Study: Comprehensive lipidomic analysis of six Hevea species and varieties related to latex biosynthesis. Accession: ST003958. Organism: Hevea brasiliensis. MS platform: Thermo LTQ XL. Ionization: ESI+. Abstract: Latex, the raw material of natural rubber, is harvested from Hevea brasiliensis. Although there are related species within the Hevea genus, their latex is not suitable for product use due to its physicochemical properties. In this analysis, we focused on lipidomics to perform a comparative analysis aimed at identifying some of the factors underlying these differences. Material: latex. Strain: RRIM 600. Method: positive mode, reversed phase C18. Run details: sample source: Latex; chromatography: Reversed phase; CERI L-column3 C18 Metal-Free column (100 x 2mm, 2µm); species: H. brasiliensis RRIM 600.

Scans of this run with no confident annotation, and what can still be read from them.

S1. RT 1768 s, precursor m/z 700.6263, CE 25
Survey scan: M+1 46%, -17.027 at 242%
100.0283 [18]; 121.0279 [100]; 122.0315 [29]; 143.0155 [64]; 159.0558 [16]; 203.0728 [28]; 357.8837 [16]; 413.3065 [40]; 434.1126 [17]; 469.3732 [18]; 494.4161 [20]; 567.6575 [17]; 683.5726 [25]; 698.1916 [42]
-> Best ion formula, uncertain: C42H86NO4S+. Another ion of the same compound would help confirm this. Some main peaks are unassigned, so the spectrum may be mixed.

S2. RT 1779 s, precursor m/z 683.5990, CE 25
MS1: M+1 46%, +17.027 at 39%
103.9545 [3]; 107.0164 [4]; 115.0207 [13] = C5H7OS+; 132.9880 [4]; 143.0156 [100] = C6H7O2S+; 161.0261 [15] = C6H9O3S+; 203.0731 [23] = C9H15O3S+; 310.8112 [4]; 340.1954 [4]; 413.3069 [36] = C24H45O3S+; 424.2241 [3]; 542.9446 [3]
-> [M+H]+ of C42H82O4S; a weak lead is octadecyl 3-(3-octadecoxy-3-oxopropyl)sulfanylpropanoate, CCCCCCCCCCCCCCCCCCOC(=O)CCSCCC(=O)OCCCCCCCCCCCCCCCCCC or something close to it. (p = 0.59).
Candidates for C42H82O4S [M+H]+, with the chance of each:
- octadecyl 3-(3-octadecoxy-3-oxopropyl)sulfanylpropanoate, CCCCCCCCCCCCCCCCCCOC(=O)CCSCCC(=O)OCCCCCCCCCCCCCCCCCC, p=59%
- none of these, p=41%

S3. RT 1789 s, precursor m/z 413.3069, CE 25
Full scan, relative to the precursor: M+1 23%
115.0202 [15] = C5H7OS+; 122.9190 [9]; 143.0155 [100] = C6H7O2S+; 152.9628 [9]; 161.0259 [13] = C6H9O3S+; 170.9713 [8]; 176.7957 [8]; 203.0729 [22] = C9H15O3S+; 239.8643 [8]; 398.3999 [9]; 413.3116 [15]
-> Best ion formula, uncertain: C24H45O3S+. May be an in-source fragment. (p = 0.74)

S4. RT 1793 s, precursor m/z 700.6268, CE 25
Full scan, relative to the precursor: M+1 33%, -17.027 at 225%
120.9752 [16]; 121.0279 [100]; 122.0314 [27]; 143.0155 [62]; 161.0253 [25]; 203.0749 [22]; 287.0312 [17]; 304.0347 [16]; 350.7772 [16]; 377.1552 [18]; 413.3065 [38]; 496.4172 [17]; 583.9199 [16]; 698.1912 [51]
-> Best ion formula, uncertain: C42H86NO4S+. Another ion of the same compound would help confirm this.

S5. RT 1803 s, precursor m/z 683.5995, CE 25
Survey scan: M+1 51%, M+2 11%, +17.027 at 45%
115.0209 [16] = C5H7OS+; 119.8498 [3]; 143.0155 [100] = C6H7O2S+; 150.8829 [3]; 161.0258 [15] = C6H9O3S+; 203.0730 [31] = C9H15O3S+; 413.3080 [44]; 480.7655 [4]; 482.7512 [3]; 484.0789 [3]; 548.9012 [3]; 593.0939 [5]; 683.5988 [5] = C42H83O4S+ (precursor)
-> [M+H]+ of C42H82O4S; a weak lead is octadecyl 3-(3-octadecoxy-3-oxopropyl)sulfanylpropanoate, CCCCCCCCCCCCCCCCCCOC(=O)CCSCCC(=O)OCCCCCCCCCCCCCCCCCC or something close to it. (p = 0.59).
Candidates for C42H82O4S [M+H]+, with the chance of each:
- octadecyl 3-(3-octadecoxy-3-oxopropyl)sulfanylpropanoate, CCCCCCCCCCCCCCCCCCOC(=O)CCSCCC(=O)OCCCCCCCCCCCCCCCCCC, p=59%
- none of these, p=41%

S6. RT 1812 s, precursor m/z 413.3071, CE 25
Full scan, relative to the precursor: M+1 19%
109.9168 [11]; 115.0205 [21] = C5H7OS+; 143.0158 [100] = C6H7O2S+; 161.0258 [18] = C6H9O3S+; 203.0731 [46] = C9H15O3S+; 204.9045 [11]; 246.1142 [10]; 259.2681 [10]; 277.8388 [12]; 328.3723 [10]; 413.3063 [13] = C24H45O3S+ (precursor)
-> Best ion formula, uncertain: C24H45O3S+. May be an in-source fragment. (p = 0.76)

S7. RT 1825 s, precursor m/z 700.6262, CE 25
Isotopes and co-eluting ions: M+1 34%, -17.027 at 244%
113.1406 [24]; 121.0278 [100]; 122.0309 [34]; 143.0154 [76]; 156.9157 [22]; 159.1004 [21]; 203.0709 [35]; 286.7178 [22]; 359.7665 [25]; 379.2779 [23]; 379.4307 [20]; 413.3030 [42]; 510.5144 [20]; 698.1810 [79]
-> Best ion formula, uncertain: C42H86NO4S+. Another ion of the same compound would help confirm this.

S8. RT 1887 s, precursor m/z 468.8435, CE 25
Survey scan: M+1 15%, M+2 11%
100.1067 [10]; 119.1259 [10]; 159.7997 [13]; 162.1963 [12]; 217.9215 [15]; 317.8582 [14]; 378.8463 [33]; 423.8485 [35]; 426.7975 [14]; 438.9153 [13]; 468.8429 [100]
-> Reads as inorganic or metal-containing ion. (p = 0.65)

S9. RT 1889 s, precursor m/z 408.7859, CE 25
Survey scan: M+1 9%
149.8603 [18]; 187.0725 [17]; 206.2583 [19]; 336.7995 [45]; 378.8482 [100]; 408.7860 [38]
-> Reads as inorganic or metal-containing ion. (p = 0.65)
